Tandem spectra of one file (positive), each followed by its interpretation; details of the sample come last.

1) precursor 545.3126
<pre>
* 124.0760	9 "C7H10NO+"
* 134.0966	8 "C9H12N+"
* 180.1021	100 "C10H14NO2+"
* 181.1055	10
* 255.1493	15 "C16H19N2O+"
* 303.1703	31 "C17H23N2O3+"
* 304.1736	6
</pre>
C32H41N4O4+; most likely C32H40N4O4 as [M+H]+. No structure assigned. (p = 0.72). Retention time: 262 s.

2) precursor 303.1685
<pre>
* 97.0648	4 "C6H9O+"
* 121.1014	6 "C9H13+"
* 124.0759	20 "C7H10NO+"
* 148.0759	23 "C9H10NO+"
* 149.0601	5 "C9H9O2+"
* 166.0864	18 "C9H12NO2+"
* 180.1021	63 "C10H14NO2+"
* 181.1056	6
* 230.1416	5
* 243.1492	97 "C15H19N2O+ (loss of C2H4O2)"
* 244.1528	17
* 249.1849	13
* 261.1097	4
* 273.1600	4 "C16H21N2O2+ (loss of CH2O)"
* 285.1602	4 "C17H21N2O2+ (loss of H2O)"
* 303.1703	100 "precursor"
</pre>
C17H23N2O3+; most likely C17H22N2O3 as [M+H]+. No structure assigned. (p = 0.86). Retention time: 236 s.
Chance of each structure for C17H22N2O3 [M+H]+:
  CCC1=C(C)C(=O)NC1=Cc1[nH]c(C)c(CCC(=O)O)c1C: 0.17
  CCC1=C(C)C(=O)NC1=Cc1[nH]c(C)c(CC(=O)OC)c1C: 0.04
  C=CC1=C(C)C(Cc2[nH]cc(CCC(=O)OC)c2C)NC1=O: 0.04
  other: 0.75

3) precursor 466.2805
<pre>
* 79.0544	8 "C6H7+"
* 143.0859	8 "C11H11+"
* 145.1014	8 "C11H13+"
* 155.0857	17 "C12H11+"
* 157.1013	35 "C12H13+"
* 159.1169	25 "C12H15+"
* 183.1172	100 "C14H15+"
* 184.1206	15
* 185.1328	14 "C14H17+"
* 203.1071	15 "C13H15O2+"
* 207.1173	9 "C16H15+"
* 209.1328	51 "C16H17+"
* 210.1360	11
* 223.1483	21 "C17H19+"
* 227.1431	22 "C16H19O+"
* 229.1226	10 "C15H17O2+"
* 233.1325	43 "C18H17+"
* 251.1431	51 "C18H19O+"
* 252.1465	10
* 269.1537	48
* 270.1570	11
* 287.1642	18 "C18H23O3+"
</pre>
Tentatively CCC(C)(C)C(=O)OC1CC(C(=O)O)C=C2C=CC(C)C(CCC3CC(O)CC(=O)O3)C21 or a related isomer (C25H36O7, [M+NH4]+). (p = 0.50). Retention time: 260 s.
Chance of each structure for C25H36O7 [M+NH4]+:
  CCC(C)(C)C(=O)OC1CC(C(=O)O)C=C2C=CC(C)C(CCC3CC(O)CC(=O)O3)C21: 0.26
  CCC(C)(C)C(=O)OC1(C(=O)O)CC=CC2=CCC(C)C(CCC3CC(O)CC(=O)O3)C21: 0.04
  other: 0.70

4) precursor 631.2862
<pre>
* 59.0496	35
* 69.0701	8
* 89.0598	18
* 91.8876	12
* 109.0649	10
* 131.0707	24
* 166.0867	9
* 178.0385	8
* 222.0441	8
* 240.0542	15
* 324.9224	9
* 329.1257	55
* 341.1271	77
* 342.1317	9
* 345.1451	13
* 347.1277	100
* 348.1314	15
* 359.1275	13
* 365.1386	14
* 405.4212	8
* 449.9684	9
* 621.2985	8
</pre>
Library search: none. Ranked ion formulas (unconfirmed): C32H43N2O11+, score 0.10. Small ions: 131.0707 C6H11O3+, 109.0649 C7H9O+, 89.0598 C4H9O2+, 69.0701 C5H9+, 59.0496 C3H7O+. Often a marker: 89.0598 (polyethylene glycol unit); isomers are possible. Retention time: 269 s.

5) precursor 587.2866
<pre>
* 59.0497	7 "C3H7O+"
* 93.0702	7 "C7H9+"
* 99.0442	13 "C5H7O2+"
* 125.0964	10 "C8H13O+"
* 132.0812	18 "C9H10N+"
* 134.0968	14 "C9H12N+"
* 180.1018	15 "C10H14NO2+"
* 231.0486	7
* 233.8191	7
* 237.1379	8
* 249.7166	7
* 255.1493	55 "C16H19N2O+"
* 260.0504	6
* 299.1386	56 "C17H19N2O3+"
* 300.1425	11
* 303.1716	8 "C17H23N2O3+"
* 345.1449	100 "C18H21N2O5+"
* 346.1476	23
* 464.2171	7 "C26H30N3O5+"
* 470.3510	7
* 564.0963	6
* 587.2845	8 "precursor"
</pre>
C33H39N4O6+; most likely C33H38N4O6 as [M+H]+. No structure assigned. (p = 0.82). Retention time: 250 s.

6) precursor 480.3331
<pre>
* 67.0547	14 "C5H7+"
* 79.0545	10 "C6H7+"
* 81.0701	26 "C6H9+"
* 91.8894	11
* 93.0699	15 "C7H9+"
* 95.0856	11 "C7H11+"
* 105.0700	12 "C8H9+"
* 107.0857	14 "C8H11+"
* 109.1014	24 "C8H13+"
* 121.1014	11 "C9H13+"
* 131.0858	13 "C10H11+"
* 145.1013	13 "C11H13+"
* 157.1013	22 "C12H13+"
* 159.1169	13 "C12H15+"
* 169.1014	18 "C13H13+"
* 197.1330	75 "C15H17+"
* 198.1363	11
* 223.1483	100 "C17H19+"
* 224.1518	16
* 247.1481	39 "C19H19+"
* 248.1518	19
* 265.1587	22
</pre>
Tentative composition C27H46NO6+. (p = 0.59). Retention time: 272 s.

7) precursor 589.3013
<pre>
* 124.0760	8 "C7H10NO+"
* 180.1021	68 "C10H14NO2+"
* 181.1054	6
* 299.1391	100 "C17H19N2O3+"
* 300.1427	18
* 301.1552	19 "C17H21N2O3+"
* 303.1704	32 "C17H23N2O3+"
* 304.1743	7
</pre>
Tentatively C=CC1=C(C)C(Cc2[nH]c(Cc3[nH]c(C=C4NC(=O)C(C)=C4CC)c(C)c3CCC(=O)O)c(CCC(=O)O)c2C)NC1=O or a related isomer (C33H40N4O6, [M+H]+). Class: Tetrapyrroles and derivatives. (p = 0.51). Retention time: 357 s.

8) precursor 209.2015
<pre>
* 72.0811	100 "C4H10N+"
* 73.0844	4
* 93.0699	5 "C7H9+"
* 99.0441	6
* 105.0336	23
* 107.0856	6 "C8H11+"
* 122.0966	15 "C8H12N+ (loss of C5H13N)"
* 133.1015	5
* 138.1281	41 "C9H16N+ (loss of C4H9N)"
* 139.1313	5
* 149.0599	44
* 163.1118	5
* 192.1752	54 "C13H22N+ (loss of NH3)"
* 193.1786	8
* 209.2015	25 "precursor"
</pre>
Tentative composition C13H25N2+. (p = 0.56). Retention time: 217 s.

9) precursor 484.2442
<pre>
* 81.0700	7 "C6H9+"
* 91.8882	7
* 95.0855	8 "C7H11+"
* 97.0649	6 "C6H9O+"
* 99.0441	14 "C5H7O2+"
* 107.0858	11 "C8H11+"
* 125.0964	8 "C8H13O+"
* 133.1016	7 "C10H13+"
* 135.0807	7 "C9H11O+"
* 145.1013	9 "C11H13+"
* 147.1171	7 "C11H15+"
* 152.0708	10 "C8H10NO2+"
* 165.0913	6 "C10H13O2+"
* 166.0865	19 "C9H12NO2+"
* 180.1021	33 "C10H14NO2+"
* 183.1020	7 "C10H15O3+"
* 194.0818	7 "C10H12NO3+"
* 245.1541	8 "C16H21O2+"
* 303.1705	8 "C17H23N2O3+"
* 331.1657	21 "C18H23N2O4+"
* 359.1601	100 "C19H23N2O5+"
* 360.1637	21
</pre>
Tentative composition C26H34N3O6+. (p = 0.59). Retention time: 224 s.

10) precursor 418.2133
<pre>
* 91.8894	5
* 130.0655	100 "C9H8N+"
* 131.0688	9
* 229.1338	13 "C14H17N2O+"
* 289.1548	59 "C16H21N2O3+"
* 290.1581	12
* 301.1547	15 "C17H21N2O3+"
* 302.1581	4
* 418.2108	6 "precursor"
</pre>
C25H28N3O3+; most likely C25H27N3O3 as [M+H]+. No structure assigned. (p = 0.88). Retention time: 269 s.

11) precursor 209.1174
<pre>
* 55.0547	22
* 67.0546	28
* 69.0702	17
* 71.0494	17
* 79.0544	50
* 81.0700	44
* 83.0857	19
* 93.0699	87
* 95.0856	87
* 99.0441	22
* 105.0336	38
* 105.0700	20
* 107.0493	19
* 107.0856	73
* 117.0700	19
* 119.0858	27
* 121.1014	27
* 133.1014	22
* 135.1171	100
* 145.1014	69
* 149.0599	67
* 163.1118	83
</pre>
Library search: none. No confident formula. Neutral losses: CH2O2 to 163.1118, CH2O2 + H2O to 145.1014, C2H2O3 to 135.1171. Small ions: 163.1118 C11H15O+, 145.1014 C11H13+, 135.1171 C10H15+, 133.1014 C10H13+, 121.1014 C9H13+, 119.0858 C9H11+, 117.0700 C9H9+, 107.0856 C8H11+, 107.0493 C7H7O+, 105.0700 C8H9+, 99.0441 C5H7O2+, 95.0856 C7H11+, 93.0699 C7H9+, 83.0857 C6H11+, 81.0700 C6H9+, 79.0544 C6H7+, 71.0494 C4H7O+, 69.0702 C5H9+, 67.0546 C5H7+, 55.0547 C4H7+. Retention time: 212 s.

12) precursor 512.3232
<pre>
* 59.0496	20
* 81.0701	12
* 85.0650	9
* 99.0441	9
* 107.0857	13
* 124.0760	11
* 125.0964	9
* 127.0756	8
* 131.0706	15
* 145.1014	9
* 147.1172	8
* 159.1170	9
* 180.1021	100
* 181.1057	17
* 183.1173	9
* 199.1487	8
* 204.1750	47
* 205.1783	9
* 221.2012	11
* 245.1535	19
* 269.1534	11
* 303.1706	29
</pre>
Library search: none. No confident formula. Small ions: 159.1170 C12H15+, 147.1172 C11H15+, 145.1014 C11H13+, 131.0706 C6H11O3+, 127.0756 C7H11O2+, 125.0964 C8H13O+, 124.0760 C7H10NO+, 107.0857 C8H11+, 99.0441 C5H7O2+, 85.0650 C5H9O+, 81.0701 C6H9+, 59.0496 C3H7O+. Retention time: 241 s.

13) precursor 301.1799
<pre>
* 81.0701	22 "C6H9+"
* 89.0598	10
* 95.0856	15 "C7H11+"
* 107.0859	11 "C8H11+"
* 121.1013	10 "C9H13+"
* 124.0761	20
* 149.0964	15 "C10H13O+"
* 155.0856	12 "C12H11+"
* 157.1013	11 "C12H13+"
* 169.1012	26 "C13H13+"
* 180.1022	100
* 195.1177	12 "C15H15+"
* 197.1331	89 "C15H17+"
* 198.1365	16
* 199.1487	31 "C15H19+"
* 223.1483	78 "C17H19+ (loss of C2H6O3)"
* 224.1515	21
* 241.1588	14 "C17H21O+ (loss of C2H4O2)"
* 247.1481	40 "C19H19+ (loss of 3 H2O)"
* 248.1514	11
* 265.1587	29 "C19H21O+ (loss of 2 H2O)"
* 267.1956	22
</pre>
The ion is C19H25O3+. (p = 1.00). Retention time: 274 s.
Chance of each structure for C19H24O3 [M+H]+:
  Cc1ccc2c(c1)C=CC(C)C2CCC1CC(O)CC(=O)O1: 0.39
  other: 0.61

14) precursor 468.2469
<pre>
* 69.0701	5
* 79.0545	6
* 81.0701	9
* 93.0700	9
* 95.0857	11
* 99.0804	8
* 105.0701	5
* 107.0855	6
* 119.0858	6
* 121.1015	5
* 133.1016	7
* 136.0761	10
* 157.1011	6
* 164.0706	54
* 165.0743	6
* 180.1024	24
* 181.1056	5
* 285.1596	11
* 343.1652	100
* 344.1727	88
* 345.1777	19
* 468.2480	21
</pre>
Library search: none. No confident formula. Small ions: 157.1011 C12H13+, 136.0761 C8H10NO+, 133.1016 C10H13+, 121.1015 C9H13+, 119.0858 C9H11+, 107.0855 C8H11+, 105.0701 C8H9+, 99.0804 C6H11O+, 95.0857 C7H11+, 93.0700 C7H9+, 81.0701 C6H9+, 79.0545 C6H7+, 69.0701 C5H9+. Retention time: 269 s.

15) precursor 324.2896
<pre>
* 57.0704	7 "C4H9+"
* 62.0604	100 "C2H8NO+"
* 67.0546	7 "C5H7+"
* 69.0702	7 "C5H9+"
* 71.0858	6 "C5H11+"
* 81.0700	12 "C6H9+"
* 83.0857	7 "C6H11+"
* 85.1013	4 "C6H13+"
* 95.0856	11 "C7H11+"
* 97.1013	5 "C7H13+"
* 109.1013	6 "C8H13+"
* 121.1013	5 "C9H13+"
* 135.1171	5 "C10H15+"
* 247.2422	6 "C18H31+ (loss of C2H7NO2)"
* 265.2525	6 "C18H33O+ (loss of C2H5NO)"
* 324.2897	9 "precursor"
</pre>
Tentatively the lipid NAE 18:2 (C20H37NO2, [M+H]+). (p = 0.68). Retention time: 359 s.

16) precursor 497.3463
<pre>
* 67.0546	26 "C5H7+"
* 69.0702	24 "C5H9+"
* 81.0701	62 "C6H9+"
* 83.0857	23 "C6H11+"
* 89.0598	34
* 90.9767	47
* 93.0699	26 "C7H9+"
* 95.0856	64 "C7H11+"
* 99.0805	29 "C6H11O+"
* 107.0856	23 "C8H11+"
* 109.1013	18 "C8H13+"
* 133.0863	31
* 133.1016	22 "C10H13+"
* 145.1013	18 "C11H13+"
* 147.1172	27 "C11H15+"
* 158.9642	28
* 180.1022	100
* 208.1335	31
* 226.9519	23
* 283.1753	24 "C12H27O7+"
* 303.1708	39
* 355.2635	18
</pre>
Tentative composition C28H49O7+. This scan alone may not settle the call. (p = 0.69). Retention time: 290 s.

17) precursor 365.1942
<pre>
* 81.0700	19 "C6H9+"
* 93.0699	19 "C7H9+"
* 95.0491	18 "C6H7O+"
* 95.0854	33 "C7H11+"
* 97.0650	12 "C6H9O+"
* 99.0441	11 "C5H7O2+"
* 107.0857	22 "C8H11+"
* 109.0651	13 "C7H9O+"
* 109.1013	23 "C8H13+"
* 111.0806	14 "C7H11O+"
* 119.0858	11 "C9H11+"
* 121.1014	19 "C9H13+"
* 123.0806	19 "C8H11O+"
* 133.1013	20 "C10H13+"
* 149.0962	12 "C10H13O+"
* 151.1120	15 "C10H15O+"
* 182.0498	19
* 194.0498	18
* 250.1124	27
* 293.2114	21
* 348.2893	11
* 365.1935	100 "precursor"
</pre>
Tentative composition C18H30NaO6+. (p = 0.63). Retention time: 237 s.

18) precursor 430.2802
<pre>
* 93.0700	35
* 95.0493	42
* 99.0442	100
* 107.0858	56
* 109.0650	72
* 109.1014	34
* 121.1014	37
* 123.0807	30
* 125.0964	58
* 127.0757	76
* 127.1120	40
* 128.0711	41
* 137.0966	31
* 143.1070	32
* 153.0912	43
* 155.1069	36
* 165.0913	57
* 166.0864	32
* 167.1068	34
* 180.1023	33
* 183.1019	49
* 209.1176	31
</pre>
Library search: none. Ranked ion formulas (unconfirmed): C22H40NO7+, score 0.88. Assuming C22H40NO7+: fragments: 209.1176 C12H17O3+, 183.1019 C10H15O3+, 180.1023 C10H14NO2+, 167.1068 C10H15O2+, 166.0864 C9H12NO2+, 165.0913 C10H13O2+, 155.1069 C9H15O2+, 153.0912 C9H13O2+, 143.1070 C8H15O2+, 137.0966 C9H13O+, 127.1120 C8H15O+, 127.0757 C7H11O2+, 125.0964 C8H13O+, 123.0807 C8H11O+, 121.1014 C9H13+, 109.1014 C8H13+, 109.0650 C7H9O+, 107.0858 C8H11+, 99.0442 C5H7O2+, 95.0493 C6H7O+, 93.0700 C7H9+. Retention time: 208 s.

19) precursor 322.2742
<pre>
* 62.0605	100 "C2H8NO+"
* 67.0547	7 "C5H7+"
* 81.0701	10 "C6H9+"
* 93.0701	9 "C7H9+"
* 95.0856	12 "C7H11+"
* 107.0859	5 "C8H11+"
* 121.1016	8 "C9H13+"
* 135.1176	5 "C10H15+"
* 199.1695	13 "C12H23O2+"
* 261.2219	6 "C18H29O+ (loss of C2H7NO)"
* 322.2741	9 "precursor"
</pre>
Tentatively the lipid NAE 18:3 (C20H35NO2, [M+H]+). (p = 0.95). Retention time: 284 s.

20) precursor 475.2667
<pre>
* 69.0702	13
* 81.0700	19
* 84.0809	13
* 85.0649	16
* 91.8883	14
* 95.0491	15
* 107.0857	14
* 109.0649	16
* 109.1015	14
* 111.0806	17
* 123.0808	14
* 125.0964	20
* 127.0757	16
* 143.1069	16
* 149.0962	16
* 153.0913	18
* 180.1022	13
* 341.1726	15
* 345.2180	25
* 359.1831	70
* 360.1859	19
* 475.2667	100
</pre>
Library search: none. No confident formula. Small ions: 149.0962 C10H13O+, 143.1069 C8H15O2+, 127.0757 C7H11O2+, 125.0964 C8H13O+, 123.0808 C8H11O+, 111.0806 C7H11O+, 109.1015 C8H13+, 109.0649 C7H9O+, 107.0857 C8H11+, 95.0491 C6H7O+, 85.0649 C5H9O+, 84.0809 C5H10N+, 81.0700 C6H9+, 69.0702 C5H9+. Often a marker: 84.0809 (lysine or pipecolate immonium); isomers are possible. Retention time: 221 s.

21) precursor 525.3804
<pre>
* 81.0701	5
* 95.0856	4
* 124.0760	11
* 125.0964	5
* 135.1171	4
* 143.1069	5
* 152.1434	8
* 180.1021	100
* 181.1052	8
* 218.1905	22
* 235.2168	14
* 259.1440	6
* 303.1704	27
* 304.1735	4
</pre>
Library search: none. Ranked ion formulas (unconfirmed): C31H49N4O3+, score 0.20. Small ions: 152.1434 C10H18N+, 125.0964 C8H13O+, 124.0760 C7H10NO+, 81.0701 C6H9+. Retention time: 248 s.

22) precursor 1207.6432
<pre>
* 146.0579	9 "C7H9NNaO+"
* 202.0843	72
* 203.0879	7
* 313.1523	100
* 314.1558	14
* 325.1523	29
* 615.3160	8
</pre>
Tentative composition C66H88N8NaO12+. (p = 0.58). Retention time: 269 s.
Chance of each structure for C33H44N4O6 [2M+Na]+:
  Urobilinogen, CCC1=C(C)C(Cc2[nH]c(Cc3[nH]c(CC4NC(=O)C(C)=C4CC)c(C)c3CCC(=O)O)c(CCC(=O)O)c2C)NC1=O: 0.30
  other: 0.70

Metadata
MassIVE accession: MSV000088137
